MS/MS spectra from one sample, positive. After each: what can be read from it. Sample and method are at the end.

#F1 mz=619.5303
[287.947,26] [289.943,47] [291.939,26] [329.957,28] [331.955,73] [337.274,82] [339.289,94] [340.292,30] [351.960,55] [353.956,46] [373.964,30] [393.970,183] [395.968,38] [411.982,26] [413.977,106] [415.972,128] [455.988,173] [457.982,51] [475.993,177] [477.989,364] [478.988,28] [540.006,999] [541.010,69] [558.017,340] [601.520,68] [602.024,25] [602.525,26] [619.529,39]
Best ion formula, uncertain: C39H71O5+. Much of the strong signal is not assigned to this ion. RT = 10.7 min

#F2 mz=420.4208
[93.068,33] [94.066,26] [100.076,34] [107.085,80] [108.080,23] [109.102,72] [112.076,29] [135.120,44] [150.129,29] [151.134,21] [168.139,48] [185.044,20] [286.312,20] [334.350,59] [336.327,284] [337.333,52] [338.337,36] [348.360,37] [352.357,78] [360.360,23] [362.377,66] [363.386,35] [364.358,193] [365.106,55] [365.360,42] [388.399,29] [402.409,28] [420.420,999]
Neutral losses: C4H8 to 364.358, C5H8 to 352.357. Tentative formulas, best first: C28H54NO+ (59% of fragment height). Top candidate: [M+H]+ of C28H53NO. Assuming C28H54NO+: main product ions: 402.409 C28H52N+, 364.358 C24H46NO+, 362.377 C25H48N+, 352.357 C23H46NO+, 336.327 C22H42NO+, 168.139 C10H18NO+, 150.129 C10H16N+, 112.076 C6H10NO+, 109.102 C8H13+, 108.080 C7H10N+, 107.085 C8H11+, 100.076 C5H10NO+, 94.066 C6H8N+. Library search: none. RT = 10.7 min

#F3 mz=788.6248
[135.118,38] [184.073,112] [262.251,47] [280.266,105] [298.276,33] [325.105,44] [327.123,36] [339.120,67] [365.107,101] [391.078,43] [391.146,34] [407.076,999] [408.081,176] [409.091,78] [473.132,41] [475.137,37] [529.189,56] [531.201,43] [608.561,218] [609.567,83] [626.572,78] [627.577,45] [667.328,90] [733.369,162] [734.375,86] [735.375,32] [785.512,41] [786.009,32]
Best ion formula, uncertain: C44H86NO10+. RT = 10.8 min

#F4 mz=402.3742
[105.070,94](C8H9+) [115.964,71] [132.079,142] [133.080,65] [150.092,999](C9H12NO+) [151.095,134] [400.313,31] [402.374,982](precursor)
Best ion formula, uncertain: C27H48NO+. A better scan would help confirm this. RT = 10.5 min

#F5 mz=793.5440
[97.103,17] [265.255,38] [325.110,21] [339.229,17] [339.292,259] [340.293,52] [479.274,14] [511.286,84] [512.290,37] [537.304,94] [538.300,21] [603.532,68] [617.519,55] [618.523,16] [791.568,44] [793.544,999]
Best ion formula, uncertain: C43H78NaO11+. RT = 11.4 min

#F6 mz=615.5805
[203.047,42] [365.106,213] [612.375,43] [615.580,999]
Ion formula C38H76N2NaO2+; adduct and structure open. This ion alone may not settle the call. RT = 11.9 min

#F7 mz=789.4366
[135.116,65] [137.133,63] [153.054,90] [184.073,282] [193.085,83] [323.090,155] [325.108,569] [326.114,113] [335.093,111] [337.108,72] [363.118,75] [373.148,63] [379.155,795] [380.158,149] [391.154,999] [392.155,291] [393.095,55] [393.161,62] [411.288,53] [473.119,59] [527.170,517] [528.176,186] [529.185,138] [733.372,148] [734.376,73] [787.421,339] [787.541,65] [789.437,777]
Neutral losses: C4H8 to 733.372. Small ions: 137.133 C10H17+. No confident formula. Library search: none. RT = 10.7 min

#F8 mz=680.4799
[439.206,186] [440.209,45] [495.266,827](C30H40O4P+) [496.269,258] [497.275,46] [551.329,999](C34H48O4P+) [552.332,356] [553.335,77] [607.391,980](C38H56O4P+ loss of C4H11N) [608.393,354] [609.398,86] [663.451,668](C42H64O4P+ loss of NH3) [664.456,336] [665.462,63]
Likely Tris(2,4-di-tert-butylphenyl)phosphate, CC(C)(C)c1ccc(OP(=O)(Oc2ccc(C(C)(C)C)cc2C(C)(C)C)Oc2ccc(C(C)(C)C)cc2C(C)(C)C)c(C(C)(C)C)c1 (C42H63O4P, [M+NH4]+). RT = 11.8 min.
Ranked candidates for C42H63O4P [M+NH4]+: Tris(2,4-di-tert-butylphenyl)phosphate, CC(C)(C)c1ccc(OP(=O)(Oc2ccc(C(C)(C)C)cc2C(C)(C)C)Oc2ccc(C(C)(C)C)cc2C(C)(C)C)c(C(C)(C)C)c1 0.80; not listed 0.20

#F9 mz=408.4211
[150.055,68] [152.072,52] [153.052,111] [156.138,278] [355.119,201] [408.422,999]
Ion formula C27H54NO+; adduct and structure open. A better scan would help confirm this. RT = 11.0 min

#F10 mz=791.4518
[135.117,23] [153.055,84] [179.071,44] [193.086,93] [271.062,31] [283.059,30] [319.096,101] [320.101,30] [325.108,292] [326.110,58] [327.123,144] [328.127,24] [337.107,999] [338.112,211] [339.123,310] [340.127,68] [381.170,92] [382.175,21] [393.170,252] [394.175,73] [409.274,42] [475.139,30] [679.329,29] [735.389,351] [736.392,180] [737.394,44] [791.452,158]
Neutral losses: C4H8 to 735.389. Small ions: 153.055 C8H9O3+. No confident formula. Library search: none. RT = 11.1 min

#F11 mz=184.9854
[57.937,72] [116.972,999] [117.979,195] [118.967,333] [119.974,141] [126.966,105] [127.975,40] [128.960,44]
Reads as inorganic or metal-containing ion. RT = 11.6 min

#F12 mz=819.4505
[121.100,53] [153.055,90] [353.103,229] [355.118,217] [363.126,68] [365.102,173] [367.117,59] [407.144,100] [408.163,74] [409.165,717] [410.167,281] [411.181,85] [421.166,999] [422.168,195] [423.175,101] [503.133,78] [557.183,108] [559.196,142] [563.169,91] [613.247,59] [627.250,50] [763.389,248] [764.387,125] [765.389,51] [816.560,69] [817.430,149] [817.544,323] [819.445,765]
Neutral losses: C4H8 to 763.389. Small ions: 153.055 C8H9O3+. No confident formula. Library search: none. RT = 10.8 min

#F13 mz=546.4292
[286.181,749](C18H24NO2+) [287.142,45] [287.184,211] [288.195,76](C18H26NO2+) [328.233,58] [365.106,153] [546.431,999](precursor)
Best ion formula, uncertain: C37H56NO2+. RT = 12.0 min

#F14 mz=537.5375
[203.051,23] [281.296,165] [282.280,999](C18H36NO+) [283.283,232] [284.288,31] [299.306,259](C18H39N2O+) [300.309,69] [365.100,29] [367.114,20] [537.534,33](precursor)
[M+H]+ of C34H68N2O2; a weak lead is N-[2-(hexadecanoylamino)ethyl]hexadecanamide, CCCCCCCCCCCCCCCC(=O)NCCNC(=O)CCCCCCCCCCCCCCC or something close to it. Class: Fatty Acyls. RT = 12.0 min.
Ranked candidates for C34H68N2O2 [M+H]+: N-[2-(hexadecanoylamino)ethyl]hexadecanamide, CCCCCCCCCCCCCCCC(=O)NCCNC(=O)CCCCCCCCCCCCCCC 0.68; not listed 0.32

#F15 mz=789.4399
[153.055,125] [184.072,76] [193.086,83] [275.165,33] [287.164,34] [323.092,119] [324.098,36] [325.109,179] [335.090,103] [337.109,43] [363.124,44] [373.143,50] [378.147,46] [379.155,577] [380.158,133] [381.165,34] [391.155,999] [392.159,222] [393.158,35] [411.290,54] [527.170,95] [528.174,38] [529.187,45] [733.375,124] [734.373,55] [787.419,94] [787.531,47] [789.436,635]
Neutral losses: C4H8 to 733.375. Small ions: 153.055 C8H9O3+. No confident formula. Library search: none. RT = 10.6 min

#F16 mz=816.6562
[245.225,38] [250.254,29] [262.252,205](C18H32N+) [263.239,98] [280.263,284](C18H34NO+) [281.265,50] [298.275,150](C18H36NO2+) [316.284,56](C18H38NO3+) [343.119,23] [355.120,26] [356.353,92](C22H46NO2+) [367.120,94] [398.366,28] [409.164,90] [600.571,44] [618.581,181](C40H76NO3+) [619.585,104] [620.589,29] [636.592,999](C40H78NO4+) [637.596,414] [638.598,88] [654.603,568](C40H80NO5+) [655.611,286] [656.610,69] [765.397,42] [801.443,48] [814.538,24] [815.037,28]
A weak lead: HexCer 40:1;O4, C46H89NO10, [M+H]+. RT = 11.3 min

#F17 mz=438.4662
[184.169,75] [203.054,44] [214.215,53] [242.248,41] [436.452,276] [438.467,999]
Best ion formula, uncertain: C29H60NO+. A better scan would help confirm this. RT = 11.7 min

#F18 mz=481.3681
[81.073,66] [95.086,57](C7H11+) [107.085,55](C8H11+) [109.101,121](C8H13+) [111.115,47] [121.103,59] [135.110,51] [137.060,84](C8H9O2+) [137.133,95](C10H17+) [149.131,80] [152.048,66] [153.055,999](C8H9O3+) [154.058,65] [165.056,68] [167.074,58] [173.021,61] [193.088,203] [194.094,61] [203.109,68] [219.099,55] [221.115,153] [222.115,50] [354.106,53] [365.104,60] [369.095,56] [407.143,61] [409.165,55] [425.151,107]
C32H49O3+; most likely C32H48O3 as [M+H]+. No structure assigned. RT = 10.4 min

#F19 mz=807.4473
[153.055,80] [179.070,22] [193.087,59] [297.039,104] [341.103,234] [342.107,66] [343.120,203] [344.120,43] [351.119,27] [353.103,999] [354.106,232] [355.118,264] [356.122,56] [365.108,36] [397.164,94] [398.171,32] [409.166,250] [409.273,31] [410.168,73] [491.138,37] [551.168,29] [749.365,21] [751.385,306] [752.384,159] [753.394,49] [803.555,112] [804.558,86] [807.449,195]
Neutral losses: C4H8 to 751.385. Small ions: 153.055 C8H9O3+. No confident formula. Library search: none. RT = 10.8 min

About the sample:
Source given for the study: food metagenome
Instrument: maXis
Method: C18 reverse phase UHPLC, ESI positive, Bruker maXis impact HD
Extract: ethanol-water (19:1)
Material: mangosteen
Food category: food_source_plant
Setting: solid material, frozen
Project: GFOP - Food - Beverage - Data set 1
Keywords: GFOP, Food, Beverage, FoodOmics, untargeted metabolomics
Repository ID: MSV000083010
